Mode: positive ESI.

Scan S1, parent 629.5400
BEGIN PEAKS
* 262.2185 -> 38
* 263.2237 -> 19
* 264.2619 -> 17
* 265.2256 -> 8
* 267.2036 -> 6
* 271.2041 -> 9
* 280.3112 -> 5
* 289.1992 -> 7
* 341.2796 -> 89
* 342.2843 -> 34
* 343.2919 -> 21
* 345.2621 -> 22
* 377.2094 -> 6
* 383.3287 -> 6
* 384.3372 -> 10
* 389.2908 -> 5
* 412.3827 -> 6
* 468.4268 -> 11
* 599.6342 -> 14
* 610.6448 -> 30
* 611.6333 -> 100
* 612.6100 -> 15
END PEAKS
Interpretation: Tentative composition C41H73O4+. A better scan would help confirm this. Much of the strong signal is not assigned to this ion. Eluted at 54.9 min.

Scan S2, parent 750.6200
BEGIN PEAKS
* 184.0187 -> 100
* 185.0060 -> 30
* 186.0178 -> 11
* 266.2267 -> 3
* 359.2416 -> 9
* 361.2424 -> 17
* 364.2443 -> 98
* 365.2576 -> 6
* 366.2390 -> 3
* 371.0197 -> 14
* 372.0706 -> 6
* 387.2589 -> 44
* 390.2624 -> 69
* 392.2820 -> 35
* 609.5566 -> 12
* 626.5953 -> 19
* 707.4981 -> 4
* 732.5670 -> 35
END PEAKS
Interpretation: Tentative composition C45H84NO7+. A better scan would help confirm this. Eluted at 55.0 min.
Peak assignments: m/z 185.0060 C7H5O6+ | m/z 359.2416 C19H35O6+ | m/z 364.2443 C21H34NO4+ | m/z 390.2624 C23H36NO4+ | m/z 609.5566 C42H73O2+

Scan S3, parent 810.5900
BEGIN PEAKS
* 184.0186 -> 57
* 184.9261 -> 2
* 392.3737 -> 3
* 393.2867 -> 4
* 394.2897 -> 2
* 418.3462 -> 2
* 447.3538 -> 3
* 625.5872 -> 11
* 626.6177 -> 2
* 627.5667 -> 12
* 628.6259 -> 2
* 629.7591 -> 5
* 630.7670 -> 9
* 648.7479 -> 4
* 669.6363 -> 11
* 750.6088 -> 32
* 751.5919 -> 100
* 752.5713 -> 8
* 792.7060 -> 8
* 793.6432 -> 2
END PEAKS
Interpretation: A weak lead: PC 38:4, C46H84NO8P, [M+H]+. A better scan would help confirm this. Eluted at 55.0 min.
Peak assignments: m/z 625.5872 C43H77O2+ | m/z 627.5667 C42H75O3+ | m/z 751.5919 C45H84O6P+

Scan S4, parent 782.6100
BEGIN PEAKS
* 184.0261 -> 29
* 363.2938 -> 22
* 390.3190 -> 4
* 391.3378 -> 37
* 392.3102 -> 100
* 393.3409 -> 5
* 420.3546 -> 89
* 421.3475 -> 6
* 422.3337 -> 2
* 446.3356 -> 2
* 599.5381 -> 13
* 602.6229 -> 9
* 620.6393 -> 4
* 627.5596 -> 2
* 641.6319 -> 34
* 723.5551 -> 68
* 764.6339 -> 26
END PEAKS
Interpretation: Tentative composition C45H85NO7P+. A better scan would help confirm this. Eluted at 55.1 min.

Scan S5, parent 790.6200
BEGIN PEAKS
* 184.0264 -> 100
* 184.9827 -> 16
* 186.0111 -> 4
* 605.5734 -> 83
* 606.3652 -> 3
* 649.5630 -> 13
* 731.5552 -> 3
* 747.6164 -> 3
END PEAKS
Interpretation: Tentative composition C44H89NO8P+. A better scan would help confirm this. Eluted at 55.4 min.
Peak assignments: m/z 184.9827 C3H6O7P+

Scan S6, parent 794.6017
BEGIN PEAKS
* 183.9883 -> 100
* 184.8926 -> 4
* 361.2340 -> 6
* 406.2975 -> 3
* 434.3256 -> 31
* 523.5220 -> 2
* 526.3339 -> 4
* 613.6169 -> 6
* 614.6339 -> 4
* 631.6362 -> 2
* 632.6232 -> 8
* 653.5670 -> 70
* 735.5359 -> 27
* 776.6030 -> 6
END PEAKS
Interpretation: Tentative composition C46H85NO7P+. A better scan would help confirm this. Eluted at 55.5 min.

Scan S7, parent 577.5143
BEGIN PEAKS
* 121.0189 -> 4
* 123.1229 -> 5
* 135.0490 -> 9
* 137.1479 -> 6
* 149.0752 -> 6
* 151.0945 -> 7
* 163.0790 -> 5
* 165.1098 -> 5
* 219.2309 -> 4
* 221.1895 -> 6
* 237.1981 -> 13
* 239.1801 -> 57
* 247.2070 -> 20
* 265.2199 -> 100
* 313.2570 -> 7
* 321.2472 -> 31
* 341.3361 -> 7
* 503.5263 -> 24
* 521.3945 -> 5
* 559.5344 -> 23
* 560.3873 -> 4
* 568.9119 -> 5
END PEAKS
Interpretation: Tentative composition C37H69O4+. Eluted at 55.6 min.

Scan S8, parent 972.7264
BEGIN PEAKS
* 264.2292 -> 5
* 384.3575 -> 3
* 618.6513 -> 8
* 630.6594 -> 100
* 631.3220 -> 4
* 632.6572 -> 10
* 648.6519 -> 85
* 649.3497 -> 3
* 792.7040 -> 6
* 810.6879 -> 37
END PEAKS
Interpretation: Probably Hex2Cer 42:2;O2, C54H101NO13, as [M+H]+. A better scan would help confirm this. Eluted at 55.6 min.
Peak assignments: m/z 264.2292 C17H30NO+ | m/z 618.6513 C42H84NO+ | m/z 792.7040 C49H94NO6+ | m/z 810.6879 C52H92NO5+

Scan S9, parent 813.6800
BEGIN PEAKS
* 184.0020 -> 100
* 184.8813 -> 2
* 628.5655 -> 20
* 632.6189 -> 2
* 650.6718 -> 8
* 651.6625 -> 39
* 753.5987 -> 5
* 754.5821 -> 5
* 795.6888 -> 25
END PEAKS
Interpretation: Tentative composition C47H94N2O6P+. A better scan would help confirm this. Eluted at 55.7 min.

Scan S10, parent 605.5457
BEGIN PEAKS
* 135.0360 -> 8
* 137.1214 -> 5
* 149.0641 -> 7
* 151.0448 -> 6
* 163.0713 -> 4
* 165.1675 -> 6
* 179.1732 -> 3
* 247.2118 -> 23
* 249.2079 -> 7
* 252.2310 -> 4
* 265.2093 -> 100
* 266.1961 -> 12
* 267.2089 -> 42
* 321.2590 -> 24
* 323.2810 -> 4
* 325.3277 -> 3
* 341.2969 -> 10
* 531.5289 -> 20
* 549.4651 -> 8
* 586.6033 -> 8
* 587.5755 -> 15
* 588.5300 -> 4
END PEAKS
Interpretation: Tentative composition C39H73O4+. A better scan would help confirm this. Eluted at 55.8 min.

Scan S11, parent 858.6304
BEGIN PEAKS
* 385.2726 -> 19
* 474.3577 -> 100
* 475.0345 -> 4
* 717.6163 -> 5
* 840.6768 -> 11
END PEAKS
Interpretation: A weak lead: PE O-46:8, C51H88NO7P, [M+H]+. A better scan would help confirm this. Eluted at 55.8 min.
Peak assignments: m/z 474.3577 C29H48NO4+ | m/z 717.6163 C49H81O3+

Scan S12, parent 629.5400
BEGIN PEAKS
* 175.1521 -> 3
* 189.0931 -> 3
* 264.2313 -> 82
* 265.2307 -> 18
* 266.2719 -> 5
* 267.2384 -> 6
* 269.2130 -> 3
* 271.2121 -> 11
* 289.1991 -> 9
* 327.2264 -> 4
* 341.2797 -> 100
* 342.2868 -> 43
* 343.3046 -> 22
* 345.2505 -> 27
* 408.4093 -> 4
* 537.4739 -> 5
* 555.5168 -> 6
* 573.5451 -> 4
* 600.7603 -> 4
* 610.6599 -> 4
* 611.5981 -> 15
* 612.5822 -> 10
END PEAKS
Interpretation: Tentative composition C41H71O4+. The selected precursor is its M+2 isotope peak. Eluted at 55.9 min.

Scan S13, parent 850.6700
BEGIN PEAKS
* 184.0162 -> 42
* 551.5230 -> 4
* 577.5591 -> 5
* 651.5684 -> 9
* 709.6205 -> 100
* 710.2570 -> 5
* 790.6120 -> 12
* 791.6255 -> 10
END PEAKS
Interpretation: Tentative composition C50H93NO7P+. Eluted at 55.9 min.
Peak assignments: m/z 184.0162 C7H7NO3P+ | m/z 709.6205 C44H86O4P+ | m/z 790.6120 C47H85NO6P+ | m/z 791.6255 C48H88O6P+

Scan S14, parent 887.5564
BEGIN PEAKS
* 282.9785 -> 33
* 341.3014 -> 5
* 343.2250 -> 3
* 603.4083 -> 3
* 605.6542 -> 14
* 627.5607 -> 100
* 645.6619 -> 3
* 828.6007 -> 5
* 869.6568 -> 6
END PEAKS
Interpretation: C45H85NaO13P+; most likely C45H85O13P as [M+Na]+. No structure assigned. A better scan would help confirm this. Eluted at 55.9 min.
Peak assignments: m/z 341.3014 C21H41O3+

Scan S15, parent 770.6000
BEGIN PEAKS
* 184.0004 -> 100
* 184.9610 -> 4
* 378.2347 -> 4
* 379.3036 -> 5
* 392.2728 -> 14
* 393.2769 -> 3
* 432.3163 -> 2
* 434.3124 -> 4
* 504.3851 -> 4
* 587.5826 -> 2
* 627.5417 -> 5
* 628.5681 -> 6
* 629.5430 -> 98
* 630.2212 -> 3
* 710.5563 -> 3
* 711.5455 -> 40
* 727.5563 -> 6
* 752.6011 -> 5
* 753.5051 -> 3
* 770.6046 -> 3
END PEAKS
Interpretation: A weak lead: PE O-37:0, C42H86NO7P, [M+Na]+. This ion alone may not settle the call. Eluted at 56.1 min.
Peak assignments: m/z 727.5563 C40H81NaO7P+ | m/z 770.6046 precursor

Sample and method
Organism: Homo sapiens
Acquired on: LTQ Orbitrap Velos
Study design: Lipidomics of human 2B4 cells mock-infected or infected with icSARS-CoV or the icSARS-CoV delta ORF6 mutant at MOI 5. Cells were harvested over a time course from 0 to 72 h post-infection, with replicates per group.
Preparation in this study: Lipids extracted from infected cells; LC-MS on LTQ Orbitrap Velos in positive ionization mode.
This injection: time: 36 h post-infection; dose: MOI 5; material: cells; strain: 2B4; method: lipidomics, positive ionization, LTQ Orbitrap Velos; treatment: icSARS-CoV delta ORF6 mutant infection
Data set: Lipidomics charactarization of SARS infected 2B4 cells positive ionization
Tags: proteomics
MassIVE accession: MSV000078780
